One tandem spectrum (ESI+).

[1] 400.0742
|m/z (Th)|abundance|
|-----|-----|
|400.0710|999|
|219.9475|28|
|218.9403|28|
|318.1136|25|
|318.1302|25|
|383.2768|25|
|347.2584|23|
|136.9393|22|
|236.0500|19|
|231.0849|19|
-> Ion formula probably C17H19KN3O4S+. Another ion of the same compound would help confirm this. Retention time: 0.5 min.

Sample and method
Species: Homo sapiens
Preparation in this study: Serum lipid extraction.
Run details: method: LC-QTOF positive mode; clinical group: benign multiple sclerosis; material: serum
Title: Metabolomics Workbench ST000688 - GNPS - Biomarkers for different types of Multiple Scelerosis (MS) (BMS vs SPMS lipidomics)
